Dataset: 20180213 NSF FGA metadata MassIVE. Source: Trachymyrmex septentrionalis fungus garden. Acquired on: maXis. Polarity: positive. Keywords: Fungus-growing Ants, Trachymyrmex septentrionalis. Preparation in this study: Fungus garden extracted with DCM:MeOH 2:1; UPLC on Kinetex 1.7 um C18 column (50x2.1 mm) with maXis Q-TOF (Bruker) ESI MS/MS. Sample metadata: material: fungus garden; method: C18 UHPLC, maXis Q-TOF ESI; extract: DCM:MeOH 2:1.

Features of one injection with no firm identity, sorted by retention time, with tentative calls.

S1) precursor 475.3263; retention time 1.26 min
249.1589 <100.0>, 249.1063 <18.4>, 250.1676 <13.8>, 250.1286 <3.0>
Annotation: Best ion formula, uncertain: C24H44N4NaO4+. Another ion of the same compound would help confirm this.

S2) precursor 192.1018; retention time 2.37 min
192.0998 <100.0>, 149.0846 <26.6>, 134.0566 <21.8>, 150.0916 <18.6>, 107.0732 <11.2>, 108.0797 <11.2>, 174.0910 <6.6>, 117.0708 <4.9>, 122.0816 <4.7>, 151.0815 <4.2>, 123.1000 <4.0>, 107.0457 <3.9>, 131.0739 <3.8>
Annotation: The ion is C11H14NO2+. A better scan would help confirm this.

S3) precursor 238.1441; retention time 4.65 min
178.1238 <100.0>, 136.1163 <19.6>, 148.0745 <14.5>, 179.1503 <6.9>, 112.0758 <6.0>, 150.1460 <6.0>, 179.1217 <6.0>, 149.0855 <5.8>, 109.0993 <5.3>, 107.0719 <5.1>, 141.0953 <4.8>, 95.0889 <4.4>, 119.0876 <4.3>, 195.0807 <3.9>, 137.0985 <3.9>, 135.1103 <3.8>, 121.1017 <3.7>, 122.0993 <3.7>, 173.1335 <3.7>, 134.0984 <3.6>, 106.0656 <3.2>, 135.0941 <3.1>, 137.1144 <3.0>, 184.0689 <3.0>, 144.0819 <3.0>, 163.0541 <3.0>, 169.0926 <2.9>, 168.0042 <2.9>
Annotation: Ion C13H20NO3+, likely [M+H]+ of C13H19NO3; structure open.

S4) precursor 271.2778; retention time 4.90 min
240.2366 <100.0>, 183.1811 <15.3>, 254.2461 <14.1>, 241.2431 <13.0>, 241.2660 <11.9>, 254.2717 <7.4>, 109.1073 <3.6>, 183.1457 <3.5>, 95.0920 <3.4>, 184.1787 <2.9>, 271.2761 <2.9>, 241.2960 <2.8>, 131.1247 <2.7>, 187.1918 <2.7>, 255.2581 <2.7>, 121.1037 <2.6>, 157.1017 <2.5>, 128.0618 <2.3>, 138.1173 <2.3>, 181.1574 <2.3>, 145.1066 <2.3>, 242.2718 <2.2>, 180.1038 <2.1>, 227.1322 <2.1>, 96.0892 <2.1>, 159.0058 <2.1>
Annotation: Losses from the precursor: CH2O to 241.2660, CH5N to 240.2366.

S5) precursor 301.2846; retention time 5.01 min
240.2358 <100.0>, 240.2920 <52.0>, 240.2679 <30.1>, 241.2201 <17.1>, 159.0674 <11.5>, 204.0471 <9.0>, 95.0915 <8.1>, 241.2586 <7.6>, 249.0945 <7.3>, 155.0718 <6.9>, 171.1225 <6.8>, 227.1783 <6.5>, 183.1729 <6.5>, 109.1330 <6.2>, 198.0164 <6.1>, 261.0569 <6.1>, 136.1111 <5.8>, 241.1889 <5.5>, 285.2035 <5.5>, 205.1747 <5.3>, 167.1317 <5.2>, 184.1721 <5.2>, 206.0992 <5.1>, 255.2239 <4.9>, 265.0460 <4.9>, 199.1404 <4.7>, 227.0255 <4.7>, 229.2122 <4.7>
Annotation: The ion is C17H37N2O2+. A better scan would help confirm this. Much of the strong signal is not assigned to this ion.

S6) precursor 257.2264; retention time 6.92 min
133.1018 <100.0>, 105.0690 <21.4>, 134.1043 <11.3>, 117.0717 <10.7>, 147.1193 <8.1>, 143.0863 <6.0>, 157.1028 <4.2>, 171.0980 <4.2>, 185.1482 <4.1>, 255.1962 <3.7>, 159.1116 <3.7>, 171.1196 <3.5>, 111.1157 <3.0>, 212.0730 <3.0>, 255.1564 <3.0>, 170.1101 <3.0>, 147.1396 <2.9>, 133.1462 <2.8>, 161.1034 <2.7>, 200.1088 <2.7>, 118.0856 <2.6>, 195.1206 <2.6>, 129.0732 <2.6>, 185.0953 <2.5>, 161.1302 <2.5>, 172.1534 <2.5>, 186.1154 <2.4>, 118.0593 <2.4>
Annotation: Best ion formula, uncertain: C19H29+. May be an in-source fragment.
Peak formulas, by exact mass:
- 143.0863 = C11H11+
- 133.1018 = C10H13+
- 105.0690 = C8H9+

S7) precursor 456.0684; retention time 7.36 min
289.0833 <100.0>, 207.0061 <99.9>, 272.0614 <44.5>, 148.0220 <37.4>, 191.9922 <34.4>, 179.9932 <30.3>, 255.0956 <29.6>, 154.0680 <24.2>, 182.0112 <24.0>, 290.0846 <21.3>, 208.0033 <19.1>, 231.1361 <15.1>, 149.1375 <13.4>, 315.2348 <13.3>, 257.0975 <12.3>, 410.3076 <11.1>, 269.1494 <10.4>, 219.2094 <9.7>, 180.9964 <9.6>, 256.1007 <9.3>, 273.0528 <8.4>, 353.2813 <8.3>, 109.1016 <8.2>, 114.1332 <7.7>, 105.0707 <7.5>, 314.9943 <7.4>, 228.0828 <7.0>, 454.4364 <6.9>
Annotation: Small ions: 109.1016 C8H13+, 105.0707 C8H9+.

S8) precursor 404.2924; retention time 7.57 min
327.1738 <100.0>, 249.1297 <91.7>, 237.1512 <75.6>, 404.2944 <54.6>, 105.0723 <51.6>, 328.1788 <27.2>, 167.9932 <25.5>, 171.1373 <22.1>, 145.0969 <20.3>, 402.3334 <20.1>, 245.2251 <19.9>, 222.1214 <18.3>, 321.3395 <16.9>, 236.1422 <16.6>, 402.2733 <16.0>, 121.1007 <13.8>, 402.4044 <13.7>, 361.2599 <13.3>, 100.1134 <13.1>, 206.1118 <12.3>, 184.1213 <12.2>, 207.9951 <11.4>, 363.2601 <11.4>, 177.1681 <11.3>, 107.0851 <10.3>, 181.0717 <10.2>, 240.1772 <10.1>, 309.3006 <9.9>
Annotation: Best ion formula, uncertain: C26H39NNaO+. Another ion of the same compound would help confirm this. Much of the strong signal is not assigned to this ion.

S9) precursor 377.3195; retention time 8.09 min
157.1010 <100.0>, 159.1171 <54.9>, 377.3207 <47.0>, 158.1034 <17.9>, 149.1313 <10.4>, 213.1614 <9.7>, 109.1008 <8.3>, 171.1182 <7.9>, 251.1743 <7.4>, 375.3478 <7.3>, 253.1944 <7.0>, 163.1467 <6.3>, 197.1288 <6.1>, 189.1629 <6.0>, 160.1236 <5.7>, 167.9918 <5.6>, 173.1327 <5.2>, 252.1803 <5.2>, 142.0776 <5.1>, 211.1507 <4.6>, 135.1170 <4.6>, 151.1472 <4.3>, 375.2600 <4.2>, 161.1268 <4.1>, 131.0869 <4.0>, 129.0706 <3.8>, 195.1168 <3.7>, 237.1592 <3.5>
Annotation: Best ion formula, uncertain: C28H41+.
Peak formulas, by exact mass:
- 377.3207 = C28H41+ precursor
- 253.1944 = C19H25+
- 189.1629 = C14H21+
- 173.1327 = C13H17+
- 163.1467 = C12H19+
- 159.1171 = C12H15+
- 157.1010 = C12H13+
- 151.1472 = C11H19+
- 149.1313 = C11H17+
- 135.1170 = C10H15+
- 109.1008 = C8H13+

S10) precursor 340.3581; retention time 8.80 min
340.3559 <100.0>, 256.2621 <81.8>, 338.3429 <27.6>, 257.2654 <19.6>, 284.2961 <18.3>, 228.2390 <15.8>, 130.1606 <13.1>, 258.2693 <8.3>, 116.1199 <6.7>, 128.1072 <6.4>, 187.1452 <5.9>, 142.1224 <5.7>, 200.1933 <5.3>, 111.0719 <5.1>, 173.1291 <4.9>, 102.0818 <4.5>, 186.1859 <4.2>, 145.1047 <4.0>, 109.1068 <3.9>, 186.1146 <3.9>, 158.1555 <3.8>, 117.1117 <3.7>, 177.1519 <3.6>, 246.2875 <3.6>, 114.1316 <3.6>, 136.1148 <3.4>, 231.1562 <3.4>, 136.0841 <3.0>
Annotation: Ion C22H46NO+, likely [M+H]+ of C22H45NO; structure open. A better scan would help confirm this.
Peak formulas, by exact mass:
- 340.3559 = C22H46NO+ precursor
- 284.2961 = C18H38NO+ (loss of C4H8)
- 256.2621 = C16H34NO+ (loss of C6H12)
- 186.1859 = C11H24NO+
- 142.1224 = C8H16NO+
- 128.1072 = C7H14NO+

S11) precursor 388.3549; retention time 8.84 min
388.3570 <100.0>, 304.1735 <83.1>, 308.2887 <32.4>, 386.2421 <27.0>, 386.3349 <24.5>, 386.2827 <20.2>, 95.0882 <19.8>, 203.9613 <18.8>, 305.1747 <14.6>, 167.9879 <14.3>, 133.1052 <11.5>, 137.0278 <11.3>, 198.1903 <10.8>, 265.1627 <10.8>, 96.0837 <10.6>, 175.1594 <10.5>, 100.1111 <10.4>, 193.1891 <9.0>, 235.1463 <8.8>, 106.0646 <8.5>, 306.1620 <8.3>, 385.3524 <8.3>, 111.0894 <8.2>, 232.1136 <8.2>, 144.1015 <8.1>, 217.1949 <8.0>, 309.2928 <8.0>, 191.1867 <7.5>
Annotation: Small ions: 106.0646 C7H8N+, 100.1111 C6H14N+.

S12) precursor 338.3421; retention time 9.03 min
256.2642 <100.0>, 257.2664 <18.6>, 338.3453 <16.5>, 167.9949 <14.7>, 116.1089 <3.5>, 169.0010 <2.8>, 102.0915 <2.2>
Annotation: Ion C22H44NO+, likely [M+H]+ of C22H43NO; structure open. A better scan would help confirm this.
Peak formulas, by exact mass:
- 256.2642 = C16H34NO+ (loss of C6H10)
Possible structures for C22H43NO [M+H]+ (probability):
- N-cyclohexylhexadecanamide, CCCCCCCCCCCCCCCC(=O)NC1CCCCC1, p=0.31
- not listed, p=0.69

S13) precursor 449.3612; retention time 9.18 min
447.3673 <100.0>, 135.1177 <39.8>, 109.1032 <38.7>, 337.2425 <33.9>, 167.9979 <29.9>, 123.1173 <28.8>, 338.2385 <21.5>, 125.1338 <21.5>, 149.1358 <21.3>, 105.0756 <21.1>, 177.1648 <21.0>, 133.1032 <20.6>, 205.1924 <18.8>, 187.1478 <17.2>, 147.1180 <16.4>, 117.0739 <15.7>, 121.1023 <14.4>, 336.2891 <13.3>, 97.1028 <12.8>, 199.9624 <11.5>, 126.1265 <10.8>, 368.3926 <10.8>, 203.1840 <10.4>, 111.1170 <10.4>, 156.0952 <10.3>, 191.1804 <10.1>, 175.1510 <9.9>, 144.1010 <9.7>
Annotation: Small ions: 135.1177 C10H15+, 126.1265 C8H16N+, 123.1173 C9H15+, 121.1023 C9H13+, 111.1170 C8H15+.

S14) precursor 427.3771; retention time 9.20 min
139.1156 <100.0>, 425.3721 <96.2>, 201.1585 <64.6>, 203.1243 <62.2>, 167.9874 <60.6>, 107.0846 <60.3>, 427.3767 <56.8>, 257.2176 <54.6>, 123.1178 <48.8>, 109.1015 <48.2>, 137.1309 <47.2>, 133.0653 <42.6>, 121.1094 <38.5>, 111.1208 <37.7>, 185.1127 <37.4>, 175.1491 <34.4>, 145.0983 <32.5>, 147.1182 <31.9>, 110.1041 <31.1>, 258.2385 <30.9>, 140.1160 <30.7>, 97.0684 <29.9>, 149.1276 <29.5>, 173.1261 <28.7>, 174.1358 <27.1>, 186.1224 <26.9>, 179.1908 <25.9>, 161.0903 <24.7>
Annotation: Best ion formula, uncertain: C26H51O4+. A better scan would help confirm this. Much of the strong signal is not assigned to this ion.

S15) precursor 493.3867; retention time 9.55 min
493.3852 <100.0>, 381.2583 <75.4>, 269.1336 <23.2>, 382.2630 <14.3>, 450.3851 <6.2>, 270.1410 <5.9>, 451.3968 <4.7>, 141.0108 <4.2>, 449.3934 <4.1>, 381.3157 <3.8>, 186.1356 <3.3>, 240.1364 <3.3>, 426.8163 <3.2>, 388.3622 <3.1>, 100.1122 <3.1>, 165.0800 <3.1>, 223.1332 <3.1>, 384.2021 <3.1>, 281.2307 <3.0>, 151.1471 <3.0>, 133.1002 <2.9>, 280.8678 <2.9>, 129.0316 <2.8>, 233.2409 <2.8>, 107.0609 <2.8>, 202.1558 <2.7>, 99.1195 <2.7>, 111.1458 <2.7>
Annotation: Ion C28H54NaO5+, likely [M+Na]+ of C28H54O5; structure open. A better scan would help confirm this.
Peak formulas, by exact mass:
- 493.3852 = C28H54NaO5+ precursor
- 449.3934 = C27H54NaO3+ (loss of CO2)
- 381.2583 = C20H38NaO5+
- 223.1332 = C13H19O3+
Possible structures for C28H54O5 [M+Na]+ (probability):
- 2-ethylhexyl 6-[6-(2-ethylhexoxy)-6-oxohexoxy]hexanoate, CCCCC(CC)COC(=O)CCCCCOCCCCCC(=O)OCC(CC)CCCC, p=0.17
- not listed, p=0.83

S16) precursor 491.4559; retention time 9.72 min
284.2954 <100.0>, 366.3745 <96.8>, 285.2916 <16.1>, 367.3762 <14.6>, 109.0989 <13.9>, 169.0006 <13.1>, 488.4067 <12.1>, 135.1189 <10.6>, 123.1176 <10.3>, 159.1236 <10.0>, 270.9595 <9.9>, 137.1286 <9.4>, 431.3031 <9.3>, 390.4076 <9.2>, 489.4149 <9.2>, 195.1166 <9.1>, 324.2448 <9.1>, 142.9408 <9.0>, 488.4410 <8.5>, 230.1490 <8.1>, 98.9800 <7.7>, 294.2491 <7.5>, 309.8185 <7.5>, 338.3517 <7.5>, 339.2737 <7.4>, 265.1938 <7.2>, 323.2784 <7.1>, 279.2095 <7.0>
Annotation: Best ion formula, uncertain: C31H59N2O2+.
Peak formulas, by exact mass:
- 390.4076 = C27H52N+
- 366.3745 = C24H48NO+
- 285.2916 = C17H37N2O+
- 284.2954 = C18H38NO+
- 265.1938 = C20H25+
- 195.1166 = C15H15+
- 123.1176 = C9H15+
Possible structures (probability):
- N-cyclohexyl-N-(cyclohexylcarbamoyl)octadecanamide, CCCCCCCCCCCCCCCCCC(=O)N(C(=O)NC1CCCCC1)C1CCCCC1 as [M+H]+, p=0.13
- CC(C)CCCC(C)C1CCC2C3CCC4CC5(CCC4(C)C3CCC12C)OCC(C)(C)N5O as [M+NH4]+, p=0.06
- not listed, p=0.81

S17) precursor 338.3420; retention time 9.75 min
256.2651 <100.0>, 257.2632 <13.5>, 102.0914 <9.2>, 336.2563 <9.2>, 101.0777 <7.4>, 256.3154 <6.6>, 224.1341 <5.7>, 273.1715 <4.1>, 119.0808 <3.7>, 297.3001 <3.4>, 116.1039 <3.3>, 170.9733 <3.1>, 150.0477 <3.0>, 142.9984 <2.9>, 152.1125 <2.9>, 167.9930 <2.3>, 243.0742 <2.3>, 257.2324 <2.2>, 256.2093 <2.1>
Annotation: Best ion formula, uncertain: C22H44NO+. A better scan would help confirm this.
Peak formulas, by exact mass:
- 256.2651 = C16H34NO+ (loss of C6H10)
- 102.0914 = C5H12NO+

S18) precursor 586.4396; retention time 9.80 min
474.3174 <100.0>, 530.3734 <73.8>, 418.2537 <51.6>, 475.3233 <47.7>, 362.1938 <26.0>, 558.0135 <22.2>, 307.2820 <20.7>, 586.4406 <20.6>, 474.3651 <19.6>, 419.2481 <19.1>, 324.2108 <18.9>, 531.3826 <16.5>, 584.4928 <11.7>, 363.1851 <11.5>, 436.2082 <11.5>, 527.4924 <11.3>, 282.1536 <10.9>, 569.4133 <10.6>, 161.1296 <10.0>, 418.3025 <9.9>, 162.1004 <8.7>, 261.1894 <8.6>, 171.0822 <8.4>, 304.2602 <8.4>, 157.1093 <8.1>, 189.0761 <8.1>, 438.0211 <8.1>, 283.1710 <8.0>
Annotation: Best ion formula, uncertain: C36H61NO3P+. A better scan would help confirm this.

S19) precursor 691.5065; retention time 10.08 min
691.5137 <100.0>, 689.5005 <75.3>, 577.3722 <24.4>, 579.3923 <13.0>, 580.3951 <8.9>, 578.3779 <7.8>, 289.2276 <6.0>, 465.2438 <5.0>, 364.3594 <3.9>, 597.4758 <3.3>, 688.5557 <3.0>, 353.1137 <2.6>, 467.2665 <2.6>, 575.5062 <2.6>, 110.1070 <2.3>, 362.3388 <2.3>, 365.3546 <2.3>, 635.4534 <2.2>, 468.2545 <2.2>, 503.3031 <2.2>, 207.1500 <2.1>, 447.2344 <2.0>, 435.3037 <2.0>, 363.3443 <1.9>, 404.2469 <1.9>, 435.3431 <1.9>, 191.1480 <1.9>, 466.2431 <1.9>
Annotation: Best ion formula, uncertain: C39H72NaO8+. Another ion of the same compound would help confirm this.
